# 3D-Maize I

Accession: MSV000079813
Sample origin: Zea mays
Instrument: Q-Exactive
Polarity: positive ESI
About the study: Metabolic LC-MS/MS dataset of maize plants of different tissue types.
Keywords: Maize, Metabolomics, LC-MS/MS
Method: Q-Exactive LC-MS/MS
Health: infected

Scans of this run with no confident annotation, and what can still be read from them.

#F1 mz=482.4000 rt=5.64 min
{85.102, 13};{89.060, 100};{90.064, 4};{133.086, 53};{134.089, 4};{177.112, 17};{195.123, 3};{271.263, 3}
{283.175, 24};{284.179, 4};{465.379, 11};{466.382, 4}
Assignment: Fragments with one fitting formula: 89.060 C4H9O2+, 85.102 C6H13+. Commonly read as 89.060 (polyethylene glycol unit), though other structures fit. Formula: undetermined. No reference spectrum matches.

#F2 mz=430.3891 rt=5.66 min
{311.294, 100} C20H39O2+;{312.297, 27};{430.389, 24} C25H52NO4+ (precursor)
Assignment: Tentatively bis(2-hydroxyethyl)-methyl-(2-octadecanoyloxyethyl)azanium, CCCCCCCCCCCCCCCCCC(=O)OCC[N+](C)(CCO)CCO or a related isomer (C25H52NO4, [M]+). Estimated probability 0.62.
Candidates, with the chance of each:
  bis(2-hydroxyethyl)-methyl-(2-octadecanoyloxyethyl)azanium, CCCCCCCCCCCCCCCCCC(=O)OCC[N+](C)(CCO)CCO as [M]+ (0.62)
  2-(2-prop-2-enoxyethoxy)ethyl octadecanoate, C=CCOCCOCCOC(=O)CCCCCCCCCCCCCCCCC as [M+NH4]+ (0.04)
  2-[2-[2-(methylamino)ethoxy]ethoxy]ethyl octadecanoate, CCCCCCCCCCCCCCCCCC(=O)OCCOCCOCCNC as [M+H]+ (0.03)
  none of these (0.31)

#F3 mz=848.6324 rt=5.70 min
{83.086, 4};{85.102, 15} C6H13+;{87.045, 15} C4H7O2+;{89.060, 100} C4H9O2+;{90.063, 4};{97.102, 5} C7H13+;{107.071, 3};{117.091, 12} C6H13O2+
{131.070, 5} C6H11O3+;{133.086, 58} C6H13O3+;{134.089, 3};{177.112, 18} C8H17O4+;{184.073, 17} C9H12O4+•;{285.280, 4} C18H37O2+;{447.347, 3}
Assignment: Likely formula C42H86O15 ([M+NH4]+, ion C42H90NO15+). Estimated probability 0.78.
Candidates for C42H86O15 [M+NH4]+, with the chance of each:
  CCCCCCCCCCCCCCOCCOCCOCCOCCOCCOCCOCCOCCOCCOCCOCCOCCOCCOCCO (0.47)
  none of these (0.53)

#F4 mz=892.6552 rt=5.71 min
{83.087, 3};{85.102, 14} C6H13+;{87.045, 15} C4H7O2+;{89.060, 100} C4H9O2+;{90.064, 4};{97.103, 4};{111.118, 3};{117.091, 12} C6H13O2+
{131.070, 5} C6H11O3+;{133.086, 53} C6H13O3+;{177.112, 18} C8H17O4+;{184.073, 7};{285.283, 3};{447.355, 3}
Assignment: Tentatively CCCCCCCCCCCCCCOCCOCCOCCOCCOCCOCCOCCOCCOCCOCCOCCOCCOCCOCCOCCO or a related isomer (C44H90O16, [M+NH4]+). Estimated probability 0.52.
Candidates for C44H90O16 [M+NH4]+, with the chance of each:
  CCCCCCCCCCCCCCOCCOCCOCCOCCOCCOCCOCCOCCOCCOCCOCCOCCOCCOCCOCCO (0.33)
  none of these (0.67)

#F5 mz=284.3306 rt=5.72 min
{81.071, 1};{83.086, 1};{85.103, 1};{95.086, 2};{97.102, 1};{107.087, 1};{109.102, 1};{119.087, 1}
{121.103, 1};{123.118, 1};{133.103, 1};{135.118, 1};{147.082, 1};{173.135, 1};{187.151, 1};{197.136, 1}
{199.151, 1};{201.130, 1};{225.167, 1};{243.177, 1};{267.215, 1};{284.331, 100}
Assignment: Ion formula probably C19H42N+. This scan alone may not settle the call.

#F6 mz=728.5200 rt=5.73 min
{79.055, 10} C6H7+;{81.070, 35} C6H9+;{83.086, 8} C6H11+;{86.097, 10} C5H12N+;{91.055, 6} C7H7+;{93.070, 12} C7H9+;{95.086, 30} C7H11+;{97.102, 7} C7H13+
{107.086, 9} C8H11+;{109.102, 17} C8H13+;{119.086, 5} C9H11+;{121.101, 9} C9H13+;{123.117, 9} C9H15+;{133.101, 6} C10H13+;{135.117, 6} C10H15+;{169.026, 8} C4H10O5P+
{184.073, 100} C5H15NO4P+;{227.128, 5} C12H19O4+;{263.237, 7} C18H31O+;{599.503, 69} C39H67O4+;{600.507, 38};{601.516, 14}
Assignment: Ion formula probably C40H75NO8P+. Estimated probability 0.58.

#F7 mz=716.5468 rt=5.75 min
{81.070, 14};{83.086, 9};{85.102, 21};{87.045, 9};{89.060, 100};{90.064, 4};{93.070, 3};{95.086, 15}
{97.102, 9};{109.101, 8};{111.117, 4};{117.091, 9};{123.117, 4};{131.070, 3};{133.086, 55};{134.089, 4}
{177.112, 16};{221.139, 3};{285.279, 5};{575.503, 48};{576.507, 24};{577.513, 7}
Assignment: Fragments with one fitting formula: 117.091 C6H13O2+, 109.101 C8H13+, 97.102 C7H13+, 95.086 C7H11+, 89.060 C4H9O2+, 87.045 C4H7O2+, 85.102 C6H13+, 83.086 C6H11+, 81.070 C6H9+. Commonly read as 89.060 (polyethylene glycol unit), though other structures fit. Formula: undetermined. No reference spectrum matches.

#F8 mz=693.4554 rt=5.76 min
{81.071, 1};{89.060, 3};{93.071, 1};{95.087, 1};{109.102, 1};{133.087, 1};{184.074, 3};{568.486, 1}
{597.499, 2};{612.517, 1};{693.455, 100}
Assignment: Fragments with one fitting formula: 133.087 C6H13O3+, 89.060 C4H9O2+. Commonly read as 133.087 (polyethylene glycol unit), 89.060 (polyethylene glycol unit), though other structures fit. Formula: undetermined. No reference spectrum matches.

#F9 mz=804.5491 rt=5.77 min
{81.070, 11} C6H9+;{86.097, 42} C5H12N+;{89.060, 11};{93.070, 4};{95.086, 9} C7H11+;{109.102, 4} C8H13+;{133.086, 6};{146.982, 100} C2H5NaO4P+
{184.073, 10};{465.238, 4};{599.503, 8};{600.508, 5} C33H72NNaO4P+;{621.485, 47};{622.489, 24};{623.496, 9};{745.478, 25} C41H71NaO8P+
{746.480, 14};{747.490, 7};{804.551, 25} C44H80NNaO8P+ (precursor)
Assignment: Tentatively the lipid PC 36:4 (C44H80NO8P, [M+Na]+). Estimated probability 0.59.

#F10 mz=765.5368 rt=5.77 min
{79.056, 9};{81.070, 39} C6H9+;{83.087, 13};{85.103, 15};{93.071, 14};{95.086, 41} C7H11+;{97.102, 14} C7H13+;{107.087, 9}
{109.102, 25} C8H13+;{121.103, 11};{123.119, 10};{146.984, 9};{184.076, 23};{195.006, 21};{211.096, 7} C11H15O4+;{262.253, 28}
{335.172, 8} C15H27O8+;{437.222, 9};{575.502, 77};{576.507, 79};{577.516, 43} C35H70NaO4+;{765.532, 100} C38H78NaO13+ (precursor)
Assignment: Ion formula probably C38H78NaO13+. Another ion of the same compound would help confirm this. Estimated probability 0.55.

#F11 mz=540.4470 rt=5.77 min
{83.086, 4};{85.102, 17} C6H13+;{87.045, 4};{89.060, 100};{90.064, 5};{97.102, 5} C7H13+;{117.091, 5} C6H13O2+;{133.086, 58}
{134.089, 4};{177.112, 18};{285.278, 5} C18H37O2+;{327.201, 9} C14H31O8+;{329.305, 3};{523.420, 11} C28H59O8+;{524.424, 5}
Assignment: Tentatively CCCCCCCCCCCCCCOCCOCCOCCOCCOCCOCCOCCO or a related isomer (C28H58O8, [M+NH4]+). Likely class: Organooxygen compounds. Estimated probability 0.53.
Candidates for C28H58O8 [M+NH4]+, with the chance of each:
  CCCCCCCCCCCCCCOCCOCCOCCOCCOCCOCCOCCO (0.53)
  none of these (0.47)

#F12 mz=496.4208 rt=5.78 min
{83.086, 3};{85.102, 16} C6H13+;{89.060, 100};{90.064, 5};{97.102, 4} C7H13+;{133.086, 54};{134.089, 4};{177.112, 17}
{283.175, 16} C12H27O7+;{285.279, 5};{479.394, 15} C26H55O7+;{480.398, 6}
Assignment: Tentatively 3,6,9,12,15,18-Hexaoxadotriacontan-1-ol, CCCCCCCCCCCCCCOCCOCCOCCOCCOCCOCCO or a related isomer (C26H54O7, [M+NH4]+). Likely class: Organooxygen compounds. Estimated probability 0.59.
Candidates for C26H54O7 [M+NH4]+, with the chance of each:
  3,6,9,12,15,18-Hexaoxadotriacontan-1-ol, CCCCCCCCCCCCCCOCCOCCOCCOCCOCCOCCO (0.59)
  none of these (0.41)

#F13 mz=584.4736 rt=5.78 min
{83.086, 4};{85.102, 15} C6H13+;{87.045, 4} C4H7O2+;{89.060, 100} C4H9O2+;{90.063, 4};{97.102, 5} C7H13+;{111.117, 3};{117.091, 6} C6H13O2+
{133.086, 62} C6H13O3+;{134.089, 4};{177.112, 21} C8H17O4+;{221.138, 3};{285.279, 6} C18H37O2+;{329.305, 4};{371.228, 7} C16H35O9+;{567.447, 9} C30H63O9+
{568.449, 4}
Assignment: Tentatively CCCCCCCCCCCCCCOCCOCCOCCOCCOCCOCCOCCOCCO or a related isomer (C30H62O9, [M+NH4]+). Estimated probability 0.65.
Candidates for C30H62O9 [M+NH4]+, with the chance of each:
  CCCCCCCCCCCCCCOCCOCCOCCOCCOCCOCCOCCOCCO (0.65)
  none of these (0.35)

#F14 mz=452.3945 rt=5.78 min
{83.086, 3};{85.102, 17} C6H13+;{89.060, 100};{90.064, 5};{97.102, 4} C7H13+;{133.086, 56};{134.089, 4};{151.096, 5} C6H15O4+
{177.112, 10};{195.123, 4};{239.149, 24} C10H23O6+;{240.152, 3};{285.279, 4};{435.368, 21} C24H51O6+;{436.371, 7}
Assignment: Tentatively CCCCCCCCCCCCCCOCCOCCOCCOCCOCCO or a related isomer (C24H50O6, [M+NH4]+). Estimated probability 0.55.
Candidates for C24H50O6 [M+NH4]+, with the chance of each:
  CCCCCCCCCCCCCCOCCOCCOCCOCCOCCO (0.55)
  none of these (0.45)

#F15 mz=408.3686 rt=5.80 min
{85.102, 15} C6H13+;{89.060, 100};{90.064, 5};{97.102, 3};{107.071, 8} C4H11O3+;{133.086, 46};{134.089, 4};{151.096, 7} C6H15O4+
{177.112, 11};{195.123, 43} C8H19O5+;{196.126, 5};{391.342, 35} C22H47O5+;{392.345, 11}
Assignment: Tentatively 2-[2-[2-(2-tetradecoxyethoxy)ethoxy]ethoxy]ethanol, CCCCCCCCCCCCCCOCCOCCOCCOCCO or a related isomer (C22H46O5, [M+NH4]+). Estimated probability 0.69.
Candidates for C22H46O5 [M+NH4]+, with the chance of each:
  2-[2-[2-(2-tetradecoxyethoxy)ethoxy]ethoxy]ethanol, CCCCCCCCCCCCCCOCCOCCOCCOCCO (0.69)
  none of these (0.31)

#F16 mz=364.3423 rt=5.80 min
{85.102, 14} C6H13+;{89.060, 100};{90.064, 4};{107.071, 6} C4H11O3+;{133.086, 26};{151.096, 72} C6H15O4+;{152.100, 6};{347.316, 15} C20H43O4+
{348.319, 4}
Assignment: Tentatively 2-[2-(2-tetradecoxyethoxy)ethoxy]ethanol, CCCCCCCCCCCCCCOCCOCCOCCO or a related isomer (C20H42O4, [M+NH4]+). Estimated probability 0.61.
Candidates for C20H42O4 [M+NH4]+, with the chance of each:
  2-[2-(2-tetradecoxyethoxy)ethoxy]ethanol, CCCCCCCCCCCCCCOCCOCCOCCO (0.61)
  none of these (0.39)

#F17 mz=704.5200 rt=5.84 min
{81.067, 5};{81.072, 23};{83.088, 8};{85.103, 8};{93.072, 5};{95.081, 5};{95.088, 27};{97.104, 6}
{107.088, 4};{109.104, 14};{121.104, 5};{123.119, 8};{133.104, 4};{169.029, 10};{184.076, 5} C12H10NO+;{239.237, 5} C16H31O+
{263.237, 4} C18H31O+;{313.273, 4};{574.491, 4};{575.503, 100} C37H67O4+;{576.507, 52};{577.510, 9}
Assignment: Tentatively CCCCC=CCC=CCCCCCCCC(=O)OC(COC(=O)CCCCCCCCCCCCCCCC)COP(=O)(O)OC or a related isomer (C38H71O8P, [M+NH4]+). This scan alone may not settle the call. Estimated probability 0.51.
Candidates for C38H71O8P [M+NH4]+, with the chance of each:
  CCCCCC=CCC=CCCCCCCCC(=O)OC(COC(=O)CCCCCCCCCCCCCCC)COP(=O)(O)OC (0.25)
  CCCCC=CCC=CCCCCCCCC(=O)OC(COC(=O)CCCCCCCCCCCCCCCC)COP(=O)(O)OC (0.03)
  none of these (0.72)

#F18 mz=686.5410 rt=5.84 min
{83.086, 4} C6H11+;{85.102, 18} C6H13+;{87.045, 8} C4H7O2+;{89.060, 100} C4H9O2+;{90.064, 4};{97.102, 6} C7H13+;{111.117, 3};{117.091, 8} C6H13O2+
{133.086, 54} C6H13O3+;{134.089, 4};{177.112, 18} C8H17O4+;{221.138, 3};{299.294, 5} C19H39O2+;{669.515, 3}
Assignment: Tentatively CCCCCCCCCCCCCCCOCCOCCOCCOCCOCCOCCOCCOCCOCCOCCO or a related isomer (C35H72O11, [M+NH4]+). Likely class: Organooxygen compounds. Estimated probability 0.52.
Candidates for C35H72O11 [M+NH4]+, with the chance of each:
  CCCCCCCCCCCCCCCOCCOCCOCCOCCOCCOCCOCCOCCOCCOCCO (0.40)
  none of these (0.60)

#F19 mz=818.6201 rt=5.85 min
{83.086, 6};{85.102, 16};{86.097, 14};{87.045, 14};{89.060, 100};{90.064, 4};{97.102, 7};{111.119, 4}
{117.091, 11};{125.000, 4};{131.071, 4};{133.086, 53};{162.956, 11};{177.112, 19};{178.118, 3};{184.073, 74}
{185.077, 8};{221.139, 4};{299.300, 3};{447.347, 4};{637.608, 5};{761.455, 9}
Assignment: Fragments with one fitting formula: 117.091 C6H13O2+, 97.102 C7H13+, 89.060 C4H9O2+, 87.045 C4H7O2+, 86.097 C5H12N+, 85.102 C6H13+, 83.086 C6H11+. Commonly read as 89.060 (polyethylene glycol unit), though other structures fit. Formula: undetermined. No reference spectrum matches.

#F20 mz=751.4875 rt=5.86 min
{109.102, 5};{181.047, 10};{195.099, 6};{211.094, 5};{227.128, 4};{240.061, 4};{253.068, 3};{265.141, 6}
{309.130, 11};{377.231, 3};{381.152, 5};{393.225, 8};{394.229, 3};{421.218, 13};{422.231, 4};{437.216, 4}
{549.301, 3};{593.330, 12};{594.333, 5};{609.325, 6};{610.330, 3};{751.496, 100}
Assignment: Fragments with one fitting formula: 109.102 C8H13+. Formula: undetermined. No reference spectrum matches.

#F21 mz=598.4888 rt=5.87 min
{83.086, 4} C6H11+;{85.102, 16} C6H13+;{87.045, 5} C4H7O2+;{89.060, 100};{90.064, 4};{97.102, 6} C7H13+;{117.091, 6} C6H13O2+;{133.086, 58}
{134.089, 4};{177.112, 20};{221.154, 3};{299.294, 5} C19H39O2+;{371.227, 6} C16H35O9+;{581.462, 7} C31H65O9+;{582.465, 3}
Assignment: Tentatively CCCCCCCCCCCCCCCOCCOCCOCCOCCOCCOCCOCCOCCO or a related isomer (C31H64O9, [M+NH4]+). Likely class: Organooxygen compounds. Estimated probability 0.67.
Candidates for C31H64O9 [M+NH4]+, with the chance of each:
  CCCCCCCCCCCCCCCOCCOCCOCCOCCOCCOCCOCCOCCO (0.67)
  none of these (0.33)

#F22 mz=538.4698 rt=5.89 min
{83.087, 6};{85.102, 17} C6H13+;{87.045, 93} C4H7O2+;{88.049, 4};{89.060, 100};{90.065, 5};{97.102, 8} C7H13+;{111.118, 5}
{131.072, 4};{133.086, 56};{134.091, 5};{177.112, 23};{239.152, 5};{241.147, 4};{283.175, 19} C12H27O7+;{283.263, 8} C18H35O2+
{284.184, 3};{299.294, 6};{493.410, 29} C27H57O7+;{494.413, 12};{523.432, 4};{538.468, 28} C29H64NO7+ (precursor)
Assignment: Ion formula probably C29H64NO7+. This spectrum alone may not be enough to confirm it. Estimated probability 0.57.
Candidates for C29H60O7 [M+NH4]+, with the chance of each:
  CCCCCCCCCCCCCCOCC(C)OCC(C)OCC(C)OCCOCCOCCO (0.22)
  none of these (0.78)
